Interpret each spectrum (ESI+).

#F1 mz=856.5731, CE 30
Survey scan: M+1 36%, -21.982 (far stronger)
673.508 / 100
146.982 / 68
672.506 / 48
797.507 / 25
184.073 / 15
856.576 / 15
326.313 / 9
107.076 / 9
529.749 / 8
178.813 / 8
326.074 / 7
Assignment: Best ion formula, uncertain: C48H82NNaO8P+. What was isolated is the M+2 isotope of that ion. Observed at 9.8 min.

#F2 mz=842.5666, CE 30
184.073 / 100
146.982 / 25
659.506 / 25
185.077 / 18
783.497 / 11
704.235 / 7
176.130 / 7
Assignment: Best ion formula, uncertain: C47H82NNaO8P+. Likely class: Glycerophospholipids. The spectrum may be mixed. Observed at 9.9 min.

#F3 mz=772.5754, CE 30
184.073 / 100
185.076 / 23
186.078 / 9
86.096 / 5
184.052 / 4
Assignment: Best ion formula, uncertain: C43H81NO8P+. Observed at 9.9 min.

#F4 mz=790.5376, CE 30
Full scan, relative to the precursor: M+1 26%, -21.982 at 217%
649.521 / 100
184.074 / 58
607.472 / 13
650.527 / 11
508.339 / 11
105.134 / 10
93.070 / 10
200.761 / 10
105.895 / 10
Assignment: Composition C45H77NO8P+; not identified further. A better scan would help confirm this. Observed at 9.9 min.

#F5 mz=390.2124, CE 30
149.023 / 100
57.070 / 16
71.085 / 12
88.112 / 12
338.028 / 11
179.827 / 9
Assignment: Best ion formula, uncertain: C18H32NO8+. A better scan would help confirm this. The spectrum may be mixed. Observed at 10.0 min.

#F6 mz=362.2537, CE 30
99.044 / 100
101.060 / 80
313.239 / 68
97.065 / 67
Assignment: Best ion formula, uncertain: C18H36NO6+. A better scan would help confirm this. The spectrum may be mixed. Observed at 10.0 min.

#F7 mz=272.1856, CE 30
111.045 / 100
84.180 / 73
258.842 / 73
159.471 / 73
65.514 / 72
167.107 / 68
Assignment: Best ion formula, uncertain: C14H26NO4+. This ion alone may not settle the call. Much of the strong signal is not assigned to this ion. The spectrum may be mixed. Observed at 10.0 min.

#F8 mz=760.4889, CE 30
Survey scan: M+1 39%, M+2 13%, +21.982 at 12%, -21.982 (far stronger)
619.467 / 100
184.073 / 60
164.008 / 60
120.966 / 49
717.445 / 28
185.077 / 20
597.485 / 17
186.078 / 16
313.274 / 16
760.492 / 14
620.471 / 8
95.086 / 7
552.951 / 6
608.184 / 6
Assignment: Composition C41H72NNaO8P+; not identified further. Observed at 10.0 min.

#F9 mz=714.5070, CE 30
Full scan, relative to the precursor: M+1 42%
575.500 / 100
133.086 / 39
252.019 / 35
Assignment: Composition C39H73NO8P+; not identified further. A better scan would help confirm this. Observed at 10.2 min.

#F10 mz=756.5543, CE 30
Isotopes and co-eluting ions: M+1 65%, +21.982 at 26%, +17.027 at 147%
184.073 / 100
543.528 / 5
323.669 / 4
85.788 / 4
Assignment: C42H79NO8P+; most likely C42H78NO8P as [M+H]+. No structure assigned. Likely class: Glycerophospholipids. Observed at 10.4 min.

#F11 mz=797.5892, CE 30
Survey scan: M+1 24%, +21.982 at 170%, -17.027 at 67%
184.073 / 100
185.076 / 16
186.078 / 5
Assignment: Best ion formula, uncertain: C45H83NO8P+. Observed at 10.4 min.

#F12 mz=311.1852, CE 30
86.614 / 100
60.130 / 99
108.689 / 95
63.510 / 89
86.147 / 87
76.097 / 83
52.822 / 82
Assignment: Best ion formula, uncertain: C17H27O5+. This ion alone may not settle the call. Much of the strong signal is not assigned to this ion. The spectrum may be mixed. Observed at 10.5 min.

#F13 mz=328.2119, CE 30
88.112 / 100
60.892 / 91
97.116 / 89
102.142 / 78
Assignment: Best ion formula, uncertain: C17H30NO5+. A better scan would help confirm this. Much of the strong signal is not assigned to this ion. The spectrum may be mixed. Observed at 10.5 min.

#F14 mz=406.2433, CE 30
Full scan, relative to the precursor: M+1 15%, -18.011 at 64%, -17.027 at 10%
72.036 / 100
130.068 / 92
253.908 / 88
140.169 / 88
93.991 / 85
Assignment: Best ion formula, uncertain: C19H36NO8+. A better scan would help confirm this. Much of the strong signal is not assigned to this ion. Observed at 10.5 min.

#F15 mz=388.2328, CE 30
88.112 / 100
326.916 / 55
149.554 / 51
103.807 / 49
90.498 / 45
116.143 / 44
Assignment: Best ion formula, uncertain: C19H34NO7+. This ion alone may not settle the call. Much of the strong signal is not assigned to this ion. The spectrum may be mixed. Observed at 10.5 min.

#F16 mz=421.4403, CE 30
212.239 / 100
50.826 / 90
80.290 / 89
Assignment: Best ion formula, uncertain: C29H57O+. A better scan would help confirm this. Much of the strong signal is not assigned to this ion. Observed at 10.6 min.

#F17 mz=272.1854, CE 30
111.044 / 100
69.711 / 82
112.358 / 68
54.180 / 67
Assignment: Best ion formula, uncertain: C14H26NO4+. A better scan would help confirm this. Much of the strong signal is not assigned to this ion. The spectrum may be mixed. Observed at 10.6 min.

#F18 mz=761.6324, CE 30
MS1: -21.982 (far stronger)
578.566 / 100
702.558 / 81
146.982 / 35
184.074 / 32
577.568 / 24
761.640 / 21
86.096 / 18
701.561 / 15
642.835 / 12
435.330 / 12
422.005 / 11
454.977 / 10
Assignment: Neutral losses: C3H9N to 702.558. Low-mass fragments fit 86.096 C5H12N+. Observed at 10.6 min.

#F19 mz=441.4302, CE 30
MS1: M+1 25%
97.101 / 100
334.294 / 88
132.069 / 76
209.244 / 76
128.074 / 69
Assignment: Best ion formula, uncertain: C28H57O3+. Much of the strong signal is not assigned to this ion. Observed at 10.6 min.

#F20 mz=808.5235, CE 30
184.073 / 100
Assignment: Best ion formula, uncertain: C43H80KNO8P+. This ion alone may not settle the call. The spectrum may be mixed. Observed at 10.6 min.

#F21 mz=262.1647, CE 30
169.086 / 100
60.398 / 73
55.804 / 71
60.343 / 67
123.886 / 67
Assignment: Best ion formula, uncertain: C12H24NO5+. A better scan would help confirm this. Much of the strong signal is not assigned to this ion. Observed at 10.7 min.

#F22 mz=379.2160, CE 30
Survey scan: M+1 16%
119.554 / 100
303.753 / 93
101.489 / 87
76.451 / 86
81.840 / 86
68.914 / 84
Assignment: Best ion formula, uncertain: C17H32NO8+. What was isolated is the M+1 isotope of that ion. Observed at 10.7 min.

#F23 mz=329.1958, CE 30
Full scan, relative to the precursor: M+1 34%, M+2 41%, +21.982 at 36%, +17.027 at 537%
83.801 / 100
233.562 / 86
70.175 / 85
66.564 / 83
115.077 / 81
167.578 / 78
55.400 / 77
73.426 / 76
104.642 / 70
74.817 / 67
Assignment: Best ion formula, uncertain: C17H29O6+. This ion alone may not settle the call. Much of the strong signal is not assigned to this ion. Observed at 10.7 min.

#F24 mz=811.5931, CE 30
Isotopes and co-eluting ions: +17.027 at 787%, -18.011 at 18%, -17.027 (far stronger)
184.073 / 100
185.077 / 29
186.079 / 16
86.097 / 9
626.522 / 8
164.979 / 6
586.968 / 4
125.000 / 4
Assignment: Best ion formula, uncertain: C45H84N2O8P+. This ion alone may not settle the call. Observed at 10.7 min.

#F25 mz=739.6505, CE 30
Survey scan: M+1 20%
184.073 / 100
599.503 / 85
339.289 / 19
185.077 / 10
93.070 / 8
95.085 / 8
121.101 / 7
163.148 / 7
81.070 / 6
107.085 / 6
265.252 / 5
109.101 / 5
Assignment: Low-mass fragments fit 163.148 C12H19+, 121.101 C9H13+, 109.101 C8H13+, 107.085 C8H11+, 95.085 C7H11+, 93.070 C7H9+, 81.070 C6H9+. Observed at 10.8 min.

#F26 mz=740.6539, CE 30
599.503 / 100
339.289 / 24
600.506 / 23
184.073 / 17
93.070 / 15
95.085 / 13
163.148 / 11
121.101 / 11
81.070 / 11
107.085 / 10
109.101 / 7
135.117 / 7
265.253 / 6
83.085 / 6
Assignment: Low-mass fragments fit 163.148 C12H19+, 135.117 C10H15+, 121.101 C9H13+, 109.101 C8H13+, 107.085 C8H11+, 95.085 C7H11+, 93.070 C7H9+, 81.070 C6H9+. Candidate ion formulas, none certain: C48H86NO4+ (score 0.84, explains 93%). If right, neutral C48H82O4, [M+NH4]+. The spectrum may be mixed. Observed at 10.8 min.

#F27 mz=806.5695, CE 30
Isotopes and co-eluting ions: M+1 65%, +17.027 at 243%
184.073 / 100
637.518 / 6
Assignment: C46H81NO8P+; most likely C46H80NO8P as [M+H]+. No structure assigned. Likely class: Glycerophospholipids. A better scan would help confirm this. Observed at 10.9 min.

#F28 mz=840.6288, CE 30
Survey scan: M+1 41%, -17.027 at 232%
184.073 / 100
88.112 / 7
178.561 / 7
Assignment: Best ion formula, uncertain: C47H88N2O8P+. Observed at 10.9 min.

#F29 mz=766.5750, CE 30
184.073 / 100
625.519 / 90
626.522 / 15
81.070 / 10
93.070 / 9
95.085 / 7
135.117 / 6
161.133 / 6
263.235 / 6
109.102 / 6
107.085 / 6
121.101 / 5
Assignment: Best ion formula, uncertain: C44H81NO7P+. The spectrum may be mixed. Observed at 10.9 min.

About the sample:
Species: Caenorhabditis elegans
Acquired on: Thermo Orbitrap ID-X Tribrid
Sample metadata: time: day 1 adult; genotype: wild type; medium: NGM plates with OP50, 51 mM NaCl; material: whole worms (day 1 adults); method: positive mode lipidomics, C18; chromatography: Reversed phase; Thermo Accucore Vanquish C18+ UHPLC (100 x 2.1mm, 1.5um)
Study: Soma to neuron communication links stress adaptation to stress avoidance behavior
